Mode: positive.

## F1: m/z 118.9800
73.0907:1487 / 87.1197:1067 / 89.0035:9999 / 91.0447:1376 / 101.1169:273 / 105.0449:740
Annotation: Reads as inorganic or metal-containing ion. A better scan would help confirm this. It comes off at 10.4 min.

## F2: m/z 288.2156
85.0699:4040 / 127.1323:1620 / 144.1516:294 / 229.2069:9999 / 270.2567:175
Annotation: The ion is C15H30NO4+. A better scan would help confirm this. Much of the strong signal is not assigned to this ion. It comes off at 10.4 min.

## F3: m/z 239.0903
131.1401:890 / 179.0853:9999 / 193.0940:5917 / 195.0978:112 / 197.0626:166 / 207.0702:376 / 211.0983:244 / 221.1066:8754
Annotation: The ion is C12H15O5+. A better scan would help confirm this. Much of the strong signal is not assigned to this ion. It comes off at 10.4 min.

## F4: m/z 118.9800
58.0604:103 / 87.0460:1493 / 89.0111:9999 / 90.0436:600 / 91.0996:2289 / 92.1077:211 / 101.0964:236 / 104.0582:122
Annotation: Reads as inorganic or metal-containing ion. A better scan would help confirm this. It comes off at 10.5 min.

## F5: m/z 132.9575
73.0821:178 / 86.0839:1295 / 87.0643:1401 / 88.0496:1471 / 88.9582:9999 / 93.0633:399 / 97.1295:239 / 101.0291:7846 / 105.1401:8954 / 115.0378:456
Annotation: Reads as inorganic or metal-containing ion. A better scan would help confirm this. It comes off at 10.5 min.

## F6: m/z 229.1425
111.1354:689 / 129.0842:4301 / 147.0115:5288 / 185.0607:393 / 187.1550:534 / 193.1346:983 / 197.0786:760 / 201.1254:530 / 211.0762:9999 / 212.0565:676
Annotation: Tentative composition C12H21O4+. A better scan would help confirm this. Much of the strong signal is not assigned to this ion. It comes off at 10.5 min.

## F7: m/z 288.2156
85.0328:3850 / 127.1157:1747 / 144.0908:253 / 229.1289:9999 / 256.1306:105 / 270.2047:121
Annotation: Tentative composition C15H30NO4+. A better scan would help confirm this. It comes off at 10.5 min.

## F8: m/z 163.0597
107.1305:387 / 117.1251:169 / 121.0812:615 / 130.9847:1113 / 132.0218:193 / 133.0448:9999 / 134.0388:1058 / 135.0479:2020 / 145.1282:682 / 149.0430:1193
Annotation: Tentative composition C6H11O5+. A better scan would help confirm this. Much of the strong signal is not assigned to this ion. It comes off at 10.5 min.

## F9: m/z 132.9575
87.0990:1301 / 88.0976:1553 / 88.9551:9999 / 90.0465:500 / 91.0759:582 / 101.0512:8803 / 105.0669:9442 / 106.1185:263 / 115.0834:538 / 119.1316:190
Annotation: Reads as inorganic or metal-containing ion. A better scan would help confirm this. It comes off at 10.5 min.

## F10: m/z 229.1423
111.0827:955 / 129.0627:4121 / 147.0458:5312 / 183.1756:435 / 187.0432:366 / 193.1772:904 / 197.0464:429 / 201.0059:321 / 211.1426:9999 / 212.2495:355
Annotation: Tentative composition C12H21O4+. A better scan would help confirm this. Much of the strong signal is not assigned to this ion. It comes off at 10.5 min.

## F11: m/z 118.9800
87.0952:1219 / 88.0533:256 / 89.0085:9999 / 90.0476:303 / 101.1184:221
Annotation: Reads as inorganic or metal-containing ion. A better scan would help confirm this. It comes off at 10.5 min.

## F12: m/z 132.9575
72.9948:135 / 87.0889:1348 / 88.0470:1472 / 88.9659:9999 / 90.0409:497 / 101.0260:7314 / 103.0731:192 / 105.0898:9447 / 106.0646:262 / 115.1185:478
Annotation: Reads as inorganic or metal-containing ion. A better scan would help confirm this. It comes off at 10.5 min.

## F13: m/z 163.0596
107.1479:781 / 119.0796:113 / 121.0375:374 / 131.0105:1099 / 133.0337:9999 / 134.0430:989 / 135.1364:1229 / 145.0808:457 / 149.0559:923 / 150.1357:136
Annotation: Tentative composition C6H11O5+. A better scan would help confirm this. Much of the strong signal is not assigned to this ion. It comes off at 10.5 min.

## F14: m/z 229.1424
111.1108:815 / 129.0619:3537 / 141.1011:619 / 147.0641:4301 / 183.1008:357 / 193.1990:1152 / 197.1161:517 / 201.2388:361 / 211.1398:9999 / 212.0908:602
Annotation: Tentative composition C12H21O4+. A better scan would help confirm this. Much of the strong signal is not assigned to this ion. It comes off at 10.5 min.

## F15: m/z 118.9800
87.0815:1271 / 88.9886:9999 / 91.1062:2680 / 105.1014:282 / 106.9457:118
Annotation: Reads as inorganic or metal-containing ion. A better scan would help confirm this. It comes off at 10.5 min.

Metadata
Sample origin: Homo sapiens
Acquired on: LTQ Orbitrap Velos (Thermo Scientific)
Material: maternal plasma
Dataset: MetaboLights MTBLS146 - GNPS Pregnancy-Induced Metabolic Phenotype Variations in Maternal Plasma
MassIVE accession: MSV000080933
